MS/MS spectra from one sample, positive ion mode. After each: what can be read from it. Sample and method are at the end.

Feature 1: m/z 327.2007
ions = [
    (133.087, 100, "C6H13O3+"),
    (89.059, 80, "C4H9O2+"),
    (327.200, 79, "precursor"),
    (177.112, 42, "C8H17O4+"),
    (325.162, 30),
    (221.140, 17, "C10H21O5+"),
    (307.144, 14),
    (239.147, 14),
    (149.062, 12),
    (195.050, 10),
    (317.194, 10),
    (207.100, 10),
    (120.089, 9),
    (125.064, 9),
    (104.915, 9),
    (183.088, 8, "C6H15O6+"),
    (278.072, 8),
    (296.104, 8),
    (213.154, 7),
    (216.065, 7),
    (316.895, 7),
    (181.084, 7),
    (223.129, 7),
    (292.039, 7),
    (134.090, 6),
    (196.003, 6),
    (233.073, 6),
    (265.017, 6)
]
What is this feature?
Tentatively heptaethylene glycol, OCCOCCOCCOCCOCCOCCOCCO (C14H30O8, [M+H]+). Estimated probability 0.58. RT = 2.1 min.
Ranked candidates for C14H30O8 [M+H]+: heptaethylene glycol, OCCOCCOCCOCCOCCOCCOCCO (0.58) | not listed (0.42)

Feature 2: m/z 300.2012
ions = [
    (283.177, 100, "C12H27O7+"),
    (89.060, 26, "C4H9O2+"),
    (177.113, 17),
    (105.033, 14, "C7H5O+"),
    (284.172, 13, "C11H26NO7+"),
    (239.150, 13, "C10H23O6+"),
    (133.083, 11),
    (178.116, 11),
    (137.060, 9, "C8H9O2+"),
    (248.043, 7),
    (197.006, 6),
    (276.102, 6),
    (198.075, 6),
    (121.100, 6),
    (165.092, 6, "C10H13O2+"),
    (203.119, 5),
    (161.003, 5),
    (203.084, 5),
    (215.020, 5),
    (220.108, 5),
    (300.200, 5, "precursor"),
    (163.083, 5),
    (136.050, 5),
    (170.052, 5),
    (265.089, 5),
    (268.073, 5),
    (298.129, 5),
    (149.055, 5)
]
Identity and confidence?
Tentatively Hexaethylene glycol, OCCOCCOCCOCCOCCOCCO (C12H26O7, [M+NH4]+). A better scan would help confirm this. Estimated probability 0.53. RT = 1.8 min.
Ranked candidates for C12H26O7 [M+NH4]+: Hexaethylene glycol, OCCOCCOCCOCCOCCOCCO (0.53) | not listed (0.47)

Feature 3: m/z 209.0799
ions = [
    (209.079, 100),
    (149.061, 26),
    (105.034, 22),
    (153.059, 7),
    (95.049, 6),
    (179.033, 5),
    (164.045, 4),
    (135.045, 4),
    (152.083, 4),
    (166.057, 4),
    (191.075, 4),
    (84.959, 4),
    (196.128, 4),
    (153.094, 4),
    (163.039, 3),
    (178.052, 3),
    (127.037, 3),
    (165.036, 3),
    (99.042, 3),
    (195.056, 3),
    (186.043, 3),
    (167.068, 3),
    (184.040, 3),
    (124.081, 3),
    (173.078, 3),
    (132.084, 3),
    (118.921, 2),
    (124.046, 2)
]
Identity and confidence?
Mass differences fit C2H2O to 167.068, C2H6O to 163.039. Tentative formulas, best first: C11H13O4+ (score 0.33, explains 45%). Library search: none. RT = 2.0 min

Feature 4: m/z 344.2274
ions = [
    (163.076, 100, "C10H11O2+"),
    (327.203, 33, "C14H31O8+"),
    (105.034, 24, "C7H5O+"),
    (133.084, 15),
    (185.081, 14, "C9H13O4+"),
    (89.060, 12, "C4H9O2+"),
    (164.079, 10),
    (106.035, 6),
    (177.112, 6, "C8H17O4+"),
    (328.211, 4),
    (181.032, 3)
]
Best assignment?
[M+NH4]+ of C14H30O8, probably heptaethylene glycol, OCCOCCOCCOCCOCCOCCOCCO. Likely class: Organooxygen compounds. Estimated probability 0.88. RT = 2.1 min.
Ranked candidates for C14H30O8 [M+NH4]+: heptaethylene glycol, OCCOCCOCCOCCOCCOCCOCCO (0.88) | not listed (0.12)

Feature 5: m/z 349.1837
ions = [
    (349.184, 100, "precursor"),
    (185.082, 18, "C9H13O4+"),
    (186.084, 5),
    (153.053, 3),
    (154.059, 2),
    (197.014, 1),
    (187.089, 1),
    (271.043, 1),
    (99.035, 1),
    (95.087, 1, "C7H11+"),
    (276.084, 1),
    (151.098, 1),
    (261.076, 1),
    (258.080, 1),
    (313.048, 1),
    (97.031, 1),
    (217.094, 1),
    (87.100, 1),
    (329.140, 1),
    (237.087, 1),
    (184.041, 1),
    (206.999, 1),
    (126.066, 1),
    (139.039, 1),
    (158.992, 1),
    (171.035, 1),
    (274.137, 1),
    (336.018, 1)
]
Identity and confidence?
[M+Na]+ of C14H30O8, probably heptaethylene glycol, OCCOCCOCCOCCOCCOCCOCCO. Likely class: Organooxygen compounds. This ion alone may not settle the call. Estimated probability 0.86. RT = 2.0 min

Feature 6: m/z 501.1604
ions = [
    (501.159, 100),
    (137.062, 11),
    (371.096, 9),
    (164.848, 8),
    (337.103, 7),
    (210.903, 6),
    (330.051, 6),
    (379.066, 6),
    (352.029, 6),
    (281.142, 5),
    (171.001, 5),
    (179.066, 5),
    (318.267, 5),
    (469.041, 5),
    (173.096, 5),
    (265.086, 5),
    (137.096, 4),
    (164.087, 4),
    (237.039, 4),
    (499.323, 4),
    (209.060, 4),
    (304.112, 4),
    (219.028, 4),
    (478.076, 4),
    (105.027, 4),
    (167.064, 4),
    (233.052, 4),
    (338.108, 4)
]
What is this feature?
Tentative composition C20H30NaO13+. A better scan would help confirm this. RT = 1.9 min

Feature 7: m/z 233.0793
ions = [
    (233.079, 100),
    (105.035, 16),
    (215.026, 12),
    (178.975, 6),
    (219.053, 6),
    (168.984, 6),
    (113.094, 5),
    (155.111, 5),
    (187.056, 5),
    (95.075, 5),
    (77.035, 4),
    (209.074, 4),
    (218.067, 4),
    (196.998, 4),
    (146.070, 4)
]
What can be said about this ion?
The ion is C11H14NaO4+. This ion alone may not settle the call. RT = 1.5 min

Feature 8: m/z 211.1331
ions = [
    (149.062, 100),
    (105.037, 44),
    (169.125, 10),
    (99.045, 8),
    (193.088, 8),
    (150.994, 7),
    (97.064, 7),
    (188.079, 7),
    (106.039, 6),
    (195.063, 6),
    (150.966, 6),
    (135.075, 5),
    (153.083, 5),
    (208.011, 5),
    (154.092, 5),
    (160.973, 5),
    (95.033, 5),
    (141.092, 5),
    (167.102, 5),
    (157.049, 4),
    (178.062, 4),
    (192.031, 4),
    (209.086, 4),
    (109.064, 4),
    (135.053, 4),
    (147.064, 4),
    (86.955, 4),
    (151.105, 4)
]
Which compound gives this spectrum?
Tentative composition C12H19O3+. Some main peaks are unassigned, so the spectrum may be mixed. RT = 2.1 min

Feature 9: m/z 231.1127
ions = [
    (158.096, 100, "C11H12N+"),
    (231.112, 64, "precursor"),
    (105.034, 30, "C7H5O+"),
    (168.079, 25),
    (160.995, 20),
    (188.070, 20, "C11H10NO2+"),
    (143.074, 19),
    (214.090, 17),
    (157.093, 15),
    (146.107, 13),
    (146.065, 12),
    (159.105, 11),
    (109.961, 10),
    (191.028, 9),
    (202.759, 9),
    (185.033, 9),
    (218.073, 9),
    (144.082, 8, "C10H10N+"),
    (79.055, 8, "C6H7+"),
    (95.087, 8, "C7H11+"),
    (97.030, 8),
    (215.023, 7),
    (140.987, 7),
    (193.017, 7),
    (154.050, 7),
    (160.079, 7),
    (160.957, 7),
    (200.047, 6)
]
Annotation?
Ion C13H15N2O2+, likely [M+H]+ of C13H14N2O2; structure open. Estimated probability 0.74. RT = 1.8 min.
Ranked candidates for C13H14N2O2 [M+H]+: Tetrahydroharman-3-carboxylic acid, CC1NC(C(=O)O)Cc2c1[nH]c1ccccc21 (0.14) | not listed (0.86)

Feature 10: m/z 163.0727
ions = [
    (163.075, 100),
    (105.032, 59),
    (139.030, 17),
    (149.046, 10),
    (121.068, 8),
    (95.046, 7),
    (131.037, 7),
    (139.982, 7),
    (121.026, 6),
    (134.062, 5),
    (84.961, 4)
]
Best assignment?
Mass differences fit C3H6 to 121.026. Formula: undetermined. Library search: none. RT = 1.7 min

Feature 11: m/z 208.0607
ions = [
    (162.056, 100, "C9H8NO2+"),
    (208.063, 17, "precursor"),
    (190.056, 12),
    (191.062, 12),
    (174.985, 11),
    (147.115, 10),
    (191.109, 10),
    (199.079, 10),
    (165.087, 10),
    (196.999, 8),
    (91.056, 8),
    (178.997, 7),
    (97.065, 7),
    (105.031, 7),
    (161.035, 6),
    (163.056, 6),
    (158.010, 6),
    (145.102, 6),
    (125.984, 5, "C4NO4+"),
    (127.076, 5)
]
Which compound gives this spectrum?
Ion C10H10NO4+, likely [M+H]+ of C10H9NO4; structure open. Estimated probability 0.79. RT = 1.5 min

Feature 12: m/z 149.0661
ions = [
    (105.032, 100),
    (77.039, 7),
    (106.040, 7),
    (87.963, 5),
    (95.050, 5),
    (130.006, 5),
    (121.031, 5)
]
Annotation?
Formula: undetermined. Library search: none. RT = 1.8 min

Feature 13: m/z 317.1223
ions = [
    (149.060, 100, "C9H9O2+"),
    (105.033, 12, "C7H5O+"),
    (150.063, 12),
    (102.092, 7),
    (194.058, 6),
    (197.081, 5, "C10H13O4+"),
    (227.094, 5),
    (281.103, 3)
]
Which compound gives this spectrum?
Ion C14H21O8+, likely [M+H]+ of C14H20O8; structure open. Estimated probability 0.82. RT = 1.9 min

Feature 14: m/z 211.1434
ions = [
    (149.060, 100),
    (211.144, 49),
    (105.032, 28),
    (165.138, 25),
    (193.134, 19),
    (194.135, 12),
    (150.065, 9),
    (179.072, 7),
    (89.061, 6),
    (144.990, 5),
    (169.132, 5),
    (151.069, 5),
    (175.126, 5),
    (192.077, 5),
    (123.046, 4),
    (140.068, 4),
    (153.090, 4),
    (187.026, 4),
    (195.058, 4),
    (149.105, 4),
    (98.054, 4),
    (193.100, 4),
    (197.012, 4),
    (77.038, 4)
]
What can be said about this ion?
The ion is C11H19N2O2+. A better scan would help confirm this. Some main peaks are unassigned, so the spectrum may be mixed. RT = 1.9 min

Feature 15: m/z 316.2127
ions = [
    (149.060, 100, "C9H9O2+"),
    (316.212, 36, "precursor"),
    (102.092, 15, "C5H12NO+"),
    (150.063, 14),
    (105.033, 11, "C7H5O+"),
    (209.081, 9),
    (197.081, 5),
    (123.116, 3),
    (182.061, 3),
    (227.090, 3)
]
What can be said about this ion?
Ion C16H30NO5+, likely [M+H]+ of C16H29NO5; structure open. A better scan would help confirm this. Estimated probability 0.83. RT = 2.0 min.
Ranked candidates for C16H29NO5 [M+H]+: COC(=O)CCC(=O)OCCN1C(C)(C)CC(O)CC1(C)C (0.17) | COC(=O)CCC(=O)OC1CC(C)(C)N(CCO)C(C)(C)C1 (in silico) (0.04) | not listed (0.79)

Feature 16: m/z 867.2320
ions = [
    (445.109, 100),
    (446.111, 20),
    (423.142, 19),
    (479.081, 15),
    (291.086, 13),
    (423.794, 11),
    (337.105, 9),
    (484.895, 9),
    (511.985, 9),
    (480.098, 8),
    (409.049, 8),
    (689.190, 7),
    (201.063, 7),
    (433.000, 7),
    (192.991, 7),
    (490.063, 7),
    (342.040, 6),
    (435.117, 6),
    (447.074, 6),
    (620.668, 6),
    (717.110, 6),
    (299.110, 6, "C12H20NaO7+"),
    (424.132, 6),
    (444.808, 6),
    (273.079, 6),
    (310.086, 6),
    (372.071, 6),
    (393.025, 6)
]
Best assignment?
Tentative composition C40H44NaO20+. A better scan would help confirm this. Estimated probability 0.90. RT = 1.6 min

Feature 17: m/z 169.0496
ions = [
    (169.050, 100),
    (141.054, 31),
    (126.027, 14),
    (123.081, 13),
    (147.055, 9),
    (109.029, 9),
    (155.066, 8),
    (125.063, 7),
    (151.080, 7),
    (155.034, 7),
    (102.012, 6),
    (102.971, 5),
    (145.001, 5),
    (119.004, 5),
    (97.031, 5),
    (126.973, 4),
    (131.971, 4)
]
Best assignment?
Ion C8H9O4+, likely [M+H]+ of C8H8O4; structure open. RT = 1.5 min

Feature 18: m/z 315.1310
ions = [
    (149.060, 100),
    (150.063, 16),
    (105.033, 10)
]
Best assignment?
Tentative formulas, best first: C10H24N2O7P+ (score 0.09, explains 83%). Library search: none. RT = 1.7 min

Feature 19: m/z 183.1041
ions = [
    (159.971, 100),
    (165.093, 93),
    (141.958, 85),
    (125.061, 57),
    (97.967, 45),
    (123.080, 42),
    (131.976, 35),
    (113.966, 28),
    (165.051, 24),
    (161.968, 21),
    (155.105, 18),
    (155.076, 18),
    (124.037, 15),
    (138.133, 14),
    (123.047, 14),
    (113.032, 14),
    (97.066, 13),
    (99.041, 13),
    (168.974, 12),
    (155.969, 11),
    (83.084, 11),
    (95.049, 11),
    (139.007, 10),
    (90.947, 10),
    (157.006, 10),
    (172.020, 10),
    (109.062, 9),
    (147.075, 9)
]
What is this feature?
Reads as inorganic or metal-containing ion. A better scan would help confirm this. Estimated probability 0.76. RT = 1.4 min

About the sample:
Organism: Homo sapiens
Instrument: maXis
Study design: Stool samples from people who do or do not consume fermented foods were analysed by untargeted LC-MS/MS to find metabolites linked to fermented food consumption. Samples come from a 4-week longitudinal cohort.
Material: feces
Data set: Danone fermentation study
